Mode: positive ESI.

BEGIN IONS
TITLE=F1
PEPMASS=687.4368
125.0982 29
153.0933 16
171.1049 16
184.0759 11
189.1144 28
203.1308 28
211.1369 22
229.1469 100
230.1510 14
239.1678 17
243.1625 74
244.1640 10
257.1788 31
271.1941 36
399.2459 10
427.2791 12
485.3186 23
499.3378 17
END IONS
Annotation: Candidate ion formulas, none certain: C42H59N2O6+ (90% of fragment height). It comes off at 461 s.

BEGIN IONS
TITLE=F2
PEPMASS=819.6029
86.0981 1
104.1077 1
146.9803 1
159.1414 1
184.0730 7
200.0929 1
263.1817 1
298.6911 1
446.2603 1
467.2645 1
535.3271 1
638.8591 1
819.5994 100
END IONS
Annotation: Likely formula C47H83N2O7P ([M+H]+, ion C47H84N2O7P+). It comes off at 627 s.
Peak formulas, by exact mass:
m/z 819.5994 C47H84N2O7P+ precursor
m/z 535.3271 C29H48N2O5P+
m/z 467.2645 C24H40N2O5P+
m/z 104.1077 C5H14NO+

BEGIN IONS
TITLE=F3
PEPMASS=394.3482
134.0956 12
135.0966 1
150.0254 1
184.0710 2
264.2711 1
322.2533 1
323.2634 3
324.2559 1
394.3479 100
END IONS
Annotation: Tentatively DODPA, CC(C)(C)CC(C)(C)c1ccc(Nc2ccc(C(C)(C)CC(C)(C)C)cc2)cc1 (C28H43N, [M+H]+). Class: Benzene and substituted derivatives. A better scan would help confirm this. It comes off at 578 s.
Candidates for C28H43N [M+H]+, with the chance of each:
DODPA, CC(C)(C)CC(C)(C)c1ccc(Nc2ccc(C(C)(C)CC(C)(C)C)cc2)cc1: 60%
CCCCCC(C)(C)c1ccc(Nc2ccc(C(C)(C)CCCCC)cc2)cc1: 13%
none of these: 27%
Peak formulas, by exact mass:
m/z 394.3479 C28H44N+ precursor
m/z 322.2533 C23H32N+
m/z 134.0956 C9H12N+

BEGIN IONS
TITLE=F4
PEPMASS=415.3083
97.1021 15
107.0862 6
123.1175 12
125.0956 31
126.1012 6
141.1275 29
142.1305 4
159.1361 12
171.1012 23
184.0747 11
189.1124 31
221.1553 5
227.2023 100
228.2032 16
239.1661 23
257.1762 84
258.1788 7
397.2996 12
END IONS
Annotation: Likely formula C23H42O6 ([M+H]+, ion C23H43O6+). Class: Fatty Acyls. It comes off at 458 s.
Candidates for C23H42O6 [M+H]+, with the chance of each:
CCCCCCCCC(=O)OCC(C)(C)COC(=O)CCCCCCCC(=O)O (in silico): 15%
CC(CC(=O)OCC(C)(C)COC(=O)CC(C)CC(C)(C)C(=O)O)CC(C)(C)C (in silico): 5%
none of these: 80%
Peak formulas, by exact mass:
m/z 257.1762 C14H25O4+
m/z 189.1124 C9H17O4+
m/z 171.1012 C9H15O3+
m/z 159.1361 C9H19O2+
m/z 141.1275 C9H17O+
m/z 125.0956 C8H13O+
m/z 123.1175 C9H15+
m/z 107.0862 C8H11+
m/z 97.1021 C7H13+

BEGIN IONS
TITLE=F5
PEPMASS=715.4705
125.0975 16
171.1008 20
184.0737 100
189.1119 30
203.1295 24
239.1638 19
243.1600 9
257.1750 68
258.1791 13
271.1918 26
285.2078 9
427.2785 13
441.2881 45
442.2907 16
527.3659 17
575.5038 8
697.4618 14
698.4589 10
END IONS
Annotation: Candidate ion formulas, none certain: C44H63N2O6+ (92% of fragment height). It comes off at 456 s.

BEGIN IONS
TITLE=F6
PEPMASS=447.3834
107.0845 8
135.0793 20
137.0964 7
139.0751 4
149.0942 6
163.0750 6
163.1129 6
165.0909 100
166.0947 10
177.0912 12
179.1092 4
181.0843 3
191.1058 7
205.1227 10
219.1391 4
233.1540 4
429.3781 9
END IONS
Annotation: Likely formula C29H50O3 ([M+H]+, ion C29H51O3+). Class: Prenol lipids. It comes off at 594 s.
Candidates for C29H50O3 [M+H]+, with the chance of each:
Tocopherylquinone, CC1=C(C)C(=O)C(CCC(C)(O)CCCC(C)CCCC(C)CCCC(C)C)=C(C)C1=O: 50%
CC1=C(C)C(=O)C2(CCC(C)CCCC(C)CCCC(C)CCCC(C)C)OC2(C)C1=O: 6%
CC1=C(C)C2=C(CCC(C)(CCCC(C)CCCC(C)CCCC(C)C)O2)C(C)(O)C1=O: 6%
Cc1c(O)c(C)c2c(c1CO)OC(C)(CCCC(C)CCCC(C)CCCC(C)C)CC2: 5%
CC1=C(C)C(C)(O)C(=O)C2=C1OC(C)(CCCC(C)CCCC(C)CCCC(C)C)CC2: 4%
none of these: 29%
Peak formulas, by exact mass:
m/z 233.1540 C15H21O2+
m/z 205.1227 C13H17O2+
m/z 191.1058 C12H15O2+
m/z 177.0912 C11H13O2+
m/z 165.0909 C10H13O2+
m/z 163.1129 C11H15O+
m/z 163.0750 C10H11O2+
m/z 149.0942 C10H13O+
m/z 139.0751 C8H11O2+
m/z 137.0964 C9H13O+
m/z 135.0793 C9H11O+
m/z 107.0845 C8H11+

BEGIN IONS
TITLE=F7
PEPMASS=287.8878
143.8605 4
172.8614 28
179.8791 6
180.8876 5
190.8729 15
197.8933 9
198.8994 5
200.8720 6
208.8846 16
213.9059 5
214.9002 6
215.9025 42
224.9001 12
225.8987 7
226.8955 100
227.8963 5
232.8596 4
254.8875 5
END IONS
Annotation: Likely inorganic or metal-containing ion. It comes off at 746 s.

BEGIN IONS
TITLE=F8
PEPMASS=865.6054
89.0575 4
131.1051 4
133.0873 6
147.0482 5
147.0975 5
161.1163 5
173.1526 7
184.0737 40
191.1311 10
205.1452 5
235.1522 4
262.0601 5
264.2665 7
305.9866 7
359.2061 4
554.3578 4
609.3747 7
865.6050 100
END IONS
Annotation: Tentative composition C48H86N2O9P+. It comes off at 584 s.
Peak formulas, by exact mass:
m/z 865.6050 C48H86N2O9P+ precursor
m/z 554.3578 C30H53NO6P+
m/z 264.2665 C18H34N+
m/z 262.0601 C13H13NO3P+
m/z 235.1522 C11H23O5+
m/z 173.1526 C10H21O2+
m/z 161.1163 C8H17O3+
m/z 131.1051 C7H15O2+

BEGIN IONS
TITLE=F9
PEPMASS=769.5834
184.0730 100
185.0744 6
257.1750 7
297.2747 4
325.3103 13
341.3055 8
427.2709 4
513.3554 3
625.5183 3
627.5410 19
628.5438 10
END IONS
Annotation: A weak lead: SM 38:4;O3, C43H81N2O7P, [M+H]+. It comes off at 606 s.
Peak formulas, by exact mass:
m/z 325.3103 C21H41O2+
m/z 297.2747 C19H37O2+

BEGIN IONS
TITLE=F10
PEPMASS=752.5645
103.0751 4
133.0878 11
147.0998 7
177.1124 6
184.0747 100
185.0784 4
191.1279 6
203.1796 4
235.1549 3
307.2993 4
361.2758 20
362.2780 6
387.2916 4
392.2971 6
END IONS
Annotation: Tentative composition C43H79NO7P+. It comes off at 536 s.
Peak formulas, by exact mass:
m/z 191.1279 C9H19O4+
m/z 147.0998 C7H15O3+

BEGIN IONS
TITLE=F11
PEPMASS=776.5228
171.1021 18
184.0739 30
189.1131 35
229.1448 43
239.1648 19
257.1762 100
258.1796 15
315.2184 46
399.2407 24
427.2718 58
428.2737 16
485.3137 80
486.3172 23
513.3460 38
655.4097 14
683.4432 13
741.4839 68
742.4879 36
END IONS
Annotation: Tentative composition C40H74NO13+. It comes off at 454 s.
Peak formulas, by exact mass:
m/z 485.3137 C26H45O8+
m/z 427.2718 C23H39O7+
m/z 239.1648 C14H23O3+
m/z 189.1131 C9H17O4+
m/z 171.1021 C9H15O3+

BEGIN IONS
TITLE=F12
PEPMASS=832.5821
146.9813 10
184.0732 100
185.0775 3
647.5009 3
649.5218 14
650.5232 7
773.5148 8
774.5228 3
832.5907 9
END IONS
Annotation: Tentative composition C46H84NNaO8P+. It comes off at 566 s.
Peak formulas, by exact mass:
m/z 773.5148 C43H75NaO8P+
m/z 146.9813 C2H5NaO4P+

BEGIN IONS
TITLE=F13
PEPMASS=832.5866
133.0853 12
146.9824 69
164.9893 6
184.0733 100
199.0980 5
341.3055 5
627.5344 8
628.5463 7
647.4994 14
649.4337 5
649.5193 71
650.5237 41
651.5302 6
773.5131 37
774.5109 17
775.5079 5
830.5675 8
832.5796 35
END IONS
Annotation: Tentative composition C46H84NNaO8P+. Class: Glycerophospholipids. It comes off at 599 s.
Peak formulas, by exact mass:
m/z 832.5796 C46H84NNaO8P+ precursor
m/z 773.5131 C43H75NaO8P+
m/z 341.3055 C21H41O3+

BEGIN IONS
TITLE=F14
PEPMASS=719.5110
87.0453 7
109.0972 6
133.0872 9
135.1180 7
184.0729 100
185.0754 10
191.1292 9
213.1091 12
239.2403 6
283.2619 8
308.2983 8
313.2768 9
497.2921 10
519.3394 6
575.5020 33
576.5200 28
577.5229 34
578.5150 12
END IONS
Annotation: By mass alone: 135.1180 C10H15+, 87.0453 C4H7O2+. It comes off at 601 s.

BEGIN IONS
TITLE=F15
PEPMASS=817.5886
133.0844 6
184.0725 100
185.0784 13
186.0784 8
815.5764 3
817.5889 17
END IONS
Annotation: Tentative composition C47H82N2O7P+. Another ion of the same compound would help confirm this. It comes off at 608 s.

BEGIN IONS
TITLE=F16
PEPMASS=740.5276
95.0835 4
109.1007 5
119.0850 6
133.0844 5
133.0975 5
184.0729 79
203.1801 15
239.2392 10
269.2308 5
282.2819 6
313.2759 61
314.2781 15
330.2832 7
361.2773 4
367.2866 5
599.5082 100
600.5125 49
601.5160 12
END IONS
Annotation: Ion formula C41H75NO8P+; adduct and structure open. It comes off at 560 s.
Peak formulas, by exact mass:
m/z 203.1801 C15H23+
m/z 119.0850 C9H11+
m/z 109.1007 C8H13+

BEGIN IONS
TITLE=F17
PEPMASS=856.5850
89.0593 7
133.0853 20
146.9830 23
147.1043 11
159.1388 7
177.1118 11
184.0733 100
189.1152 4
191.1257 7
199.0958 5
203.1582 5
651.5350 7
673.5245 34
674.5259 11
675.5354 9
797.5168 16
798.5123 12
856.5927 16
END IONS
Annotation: Likely formula C50H84NO9P ([M+H-H2O]+, ion C50H83NO8P+). It comes off at 528 s.
Peak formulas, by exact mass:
m/z 797.5168 C47H74O8P+
m/z 199.0958 C10H15O4+
m/z 191.1257 C9H19O4+
m/z 159.1388 C9H19O2+
m/z 146.9830 C4H4O4P+

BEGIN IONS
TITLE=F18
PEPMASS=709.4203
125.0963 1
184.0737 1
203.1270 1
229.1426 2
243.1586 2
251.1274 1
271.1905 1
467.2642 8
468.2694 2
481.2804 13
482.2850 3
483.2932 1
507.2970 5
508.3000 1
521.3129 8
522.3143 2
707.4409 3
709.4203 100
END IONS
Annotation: No annotation. It comes off at 461 s.

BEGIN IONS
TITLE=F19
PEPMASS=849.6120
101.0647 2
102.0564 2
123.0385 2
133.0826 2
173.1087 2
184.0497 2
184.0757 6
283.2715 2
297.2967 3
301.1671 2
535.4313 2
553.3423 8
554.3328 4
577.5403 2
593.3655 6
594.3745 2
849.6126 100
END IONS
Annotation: Tentative composition C48H86N2O8P+. It comes off at 614 s.
Peak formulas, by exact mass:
m/z 849.6126 C48H86N2O8P+ precursor
m/z 593.3655 C32H54N2O6P+
m/z 283.2715 C17H35N2O+
m/z 123.0385 C2H7N2O4+
m/z 102.0564 C4H8NO2+

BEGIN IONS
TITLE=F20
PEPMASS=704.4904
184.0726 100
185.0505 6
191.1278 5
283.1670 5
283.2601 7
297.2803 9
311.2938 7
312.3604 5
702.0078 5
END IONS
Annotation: A weak lead: PS 31:0, C37H72NO10P, [M+H-H2O]+. It comes off at 611 s.
Peak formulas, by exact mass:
m/z 312.3604 C21H46N+
m/z 311.2938 C20H39O2+
m/z 297.2803 C19H37O2+
m/z 283.2601 C18H35O2+
m/z 191.1278 C9H19O4+

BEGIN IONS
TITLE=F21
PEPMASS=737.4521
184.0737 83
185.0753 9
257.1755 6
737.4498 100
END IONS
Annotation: Unassigned. It comes off at 454 s.

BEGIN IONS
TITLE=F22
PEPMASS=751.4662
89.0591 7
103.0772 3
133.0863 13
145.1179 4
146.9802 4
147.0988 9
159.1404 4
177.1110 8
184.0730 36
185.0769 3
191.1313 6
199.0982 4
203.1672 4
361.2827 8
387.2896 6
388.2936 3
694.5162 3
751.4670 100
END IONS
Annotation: By mass alone: 89.0591 C4H9O2+. Possible markers: 89.0591 (polyethylene glycol unit). It comes off at 495 s.

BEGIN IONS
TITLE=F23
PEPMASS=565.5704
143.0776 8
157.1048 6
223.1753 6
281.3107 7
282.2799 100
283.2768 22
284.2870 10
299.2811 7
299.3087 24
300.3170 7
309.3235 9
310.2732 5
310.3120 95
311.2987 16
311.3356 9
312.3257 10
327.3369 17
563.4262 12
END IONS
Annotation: [M+H]+ of C36H72N2O2; a weak lead is N-[2-(hexadecanoylamino)ethyl]octadecanamide, CCCCCCCCCCCCCCCCCC(=O)NCCNC(=O)CCCCCCCCCCCCCCC or something close to it. A better scan would help confirm this. It comes off at 592 s.
Candidates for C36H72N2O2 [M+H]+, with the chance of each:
N-[2-(hexadecanoylamino)ethyl]octadecanamide, CCCCCCCCCCCCCCCCCC(=O)NCCNC(=O)CCCCCCCCCCCCCCC: 68%
none of these: 32%
Peak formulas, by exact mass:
m/z 327.3369 C20H43N2O+
m/z 312.3257 C20H42NO+
m/z 310.3120 C20H40NO+
m/z 310.2732 C19H36NO2+
m/z 309.3235 C20H41N2+
m/z 282.2799 C18H36NO+

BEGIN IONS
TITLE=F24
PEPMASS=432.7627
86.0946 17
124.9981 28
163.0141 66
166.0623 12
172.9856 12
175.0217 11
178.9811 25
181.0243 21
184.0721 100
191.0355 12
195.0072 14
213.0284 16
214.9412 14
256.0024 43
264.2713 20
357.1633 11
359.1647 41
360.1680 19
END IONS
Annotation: By mass alone: 86.0946 C5H12N+. It comes off at 736 s.

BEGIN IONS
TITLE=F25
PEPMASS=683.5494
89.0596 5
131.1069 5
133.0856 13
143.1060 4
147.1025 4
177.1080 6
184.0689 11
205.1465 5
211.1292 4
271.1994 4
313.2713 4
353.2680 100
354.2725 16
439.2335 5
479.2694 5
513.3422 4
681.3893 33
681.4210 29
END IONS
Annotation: Tentative composition C38H76NaO8+. A better scan would help confirm this. It comes off at 469 s.
Peak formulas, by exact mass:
m/z 211.1292 C10H20NaO3+
m/z 131.1069 C7H15O2+

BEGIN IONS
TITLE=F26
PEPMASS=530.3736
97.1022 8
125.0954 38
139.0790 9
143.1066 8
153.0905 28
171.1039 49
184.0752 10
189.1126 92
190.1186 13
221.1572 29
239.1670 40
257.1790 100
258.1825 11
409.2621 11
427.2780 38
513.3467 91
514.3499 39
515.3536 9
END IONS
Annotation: Tentative composition C28H52NO8+. It comes off at 475 s.
Peak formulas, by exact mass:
m/z 427.2780 C27H39O4+
m/z 189.1126 C9H17O4+
m/z 153.0905 C9H13O2+
m/z 143.1066 C8H15O2+
m/z 125.0954 C8H13O+
m/z 97.1022 C7H13+

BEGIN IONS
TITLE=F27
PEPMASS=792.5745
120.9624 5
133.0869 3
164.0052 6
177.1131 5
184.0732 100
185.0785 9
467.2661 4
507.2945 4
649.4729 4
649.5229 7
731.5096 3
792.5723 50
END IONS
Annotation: A weak lead: PC 34:1;O2, C42H82NO10P, [M+H]+. It comes off at 608 s.

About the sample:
Organism: Homo sapiens
Instrument: maXis
Material: plasma
Title: S aureus infection biomarkers
